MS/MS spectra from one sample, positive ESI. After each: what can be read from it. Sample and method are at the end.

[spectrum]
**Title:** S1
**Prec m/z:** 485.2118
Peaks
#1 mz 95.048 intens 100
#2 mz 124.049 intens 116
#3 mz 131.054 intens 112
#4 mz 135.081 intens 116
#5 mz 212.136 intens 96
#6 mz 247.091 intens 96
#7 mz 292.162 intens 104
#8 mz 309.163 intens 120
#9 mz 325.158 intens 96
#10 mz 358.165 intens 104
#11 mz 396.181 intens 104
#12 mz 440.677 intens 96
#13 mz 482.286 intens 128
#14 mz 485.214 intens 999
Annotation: Likely formula C25H34O8 ([M+Na]+, ion C25H34NaO8+). This ion alone may not settle the call. tR 3.7 min.
Peaks:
485.214 = precursor
247.091 = C12H16NaO4+
135.081 = C9H11O+
95.048 = C6H7O+

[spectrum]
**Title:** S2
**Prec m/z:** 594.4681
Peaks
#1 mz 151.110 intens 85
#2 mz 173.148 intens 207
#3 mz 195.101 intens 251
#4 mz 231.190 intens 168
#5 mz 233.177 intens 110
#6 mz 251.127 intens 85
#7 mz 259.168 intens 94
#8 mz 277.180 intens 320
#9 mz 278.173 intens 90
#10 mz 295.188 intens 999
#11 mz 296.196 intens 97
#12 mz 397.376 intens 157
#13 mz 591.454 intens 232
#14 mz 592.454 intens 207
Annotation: Tentative composition C35H64NO6+. A better scan would help confirm this. tR 8.9 min.
Peaks:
397.376 = C29H49+
295.188 = C17H27O4+
278.173 = C16H24NO3+
277.180 = C17H25O3+
259.168 = C17H23O2+
251.127 = C14H19O4+
195.101 = C11H15O3+
151.110 = C10H15O+

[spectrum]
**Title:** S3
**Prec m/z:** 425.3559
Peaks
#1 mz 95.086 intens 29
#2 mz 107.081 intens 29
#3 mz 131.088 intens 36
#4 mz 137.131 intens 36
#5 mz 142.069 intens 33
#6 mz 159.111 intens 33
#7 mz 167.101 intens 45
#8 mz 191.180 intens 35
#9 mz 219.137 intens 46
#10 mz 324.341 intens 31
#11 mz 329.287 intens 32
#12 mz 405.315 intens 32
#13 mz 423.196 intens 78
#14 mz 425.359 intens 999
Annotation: Tentative composition C24H50NaO4+. This ion alone may not settle the call. tR 8.7 min.

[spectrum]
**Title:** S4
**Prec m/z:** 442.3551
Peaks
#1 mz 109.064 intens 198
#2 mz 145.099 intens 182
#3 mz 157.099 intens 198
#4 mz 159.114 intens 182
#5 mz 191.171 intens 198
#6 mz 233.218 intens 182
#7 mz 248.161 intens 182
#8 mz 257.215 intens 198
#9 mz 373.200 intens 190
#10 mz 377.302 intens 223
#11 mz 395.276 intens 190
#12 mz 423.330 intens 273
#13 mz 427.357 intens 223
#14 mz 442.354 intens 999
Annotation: Tentative composition C25H48NO5+. tR 8.1 min.

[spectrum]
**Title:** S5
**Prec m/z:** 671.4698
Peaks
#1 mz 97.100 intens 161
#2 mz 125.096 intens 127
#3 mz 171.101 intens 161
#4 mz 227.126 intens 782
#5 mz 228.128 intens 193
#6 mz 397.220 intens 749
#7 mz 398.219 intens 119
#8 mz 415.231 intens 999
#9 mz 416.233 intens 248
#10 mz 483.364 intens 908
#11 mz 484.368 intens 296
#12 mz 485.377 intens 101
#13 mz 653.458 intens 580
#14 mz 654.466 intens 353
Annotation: Tentative composition C37H67O10+. tR 8.2 min.
Peaks:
653.458 = C37H65O9+ (loss of H2O)
485.377 = C28H53O6+
483.364 = C28H51O6+
415.231 = C21H35O8+
397.220 = C21H33O7+
227.126 = C12H19O4+
171.101 = C9H15O3+
125.096 = C8H13O+
97.100 = C7H13+

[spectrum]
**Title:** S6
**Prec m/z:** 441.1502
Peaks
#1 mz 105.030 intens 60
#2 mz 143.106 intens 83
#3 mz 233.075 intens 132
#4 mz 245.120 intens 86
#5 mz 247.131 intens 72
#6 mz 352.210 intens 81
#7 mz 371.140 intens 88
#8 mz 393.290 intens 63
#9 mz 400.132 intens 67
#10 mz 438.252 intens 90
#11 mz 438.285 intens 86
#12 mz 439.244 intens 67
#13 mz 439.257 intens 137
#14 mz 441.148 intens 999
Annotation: The ion is C22H26NaO8+. This ion alone may not settle the call. tR 3.6 min.

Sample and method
Source: Homo sapiens
MS platform: maXis
Preparation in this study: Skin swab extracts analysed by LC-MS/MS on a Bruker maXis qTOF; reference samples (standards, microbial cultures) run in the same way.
Material: skin swab
Study: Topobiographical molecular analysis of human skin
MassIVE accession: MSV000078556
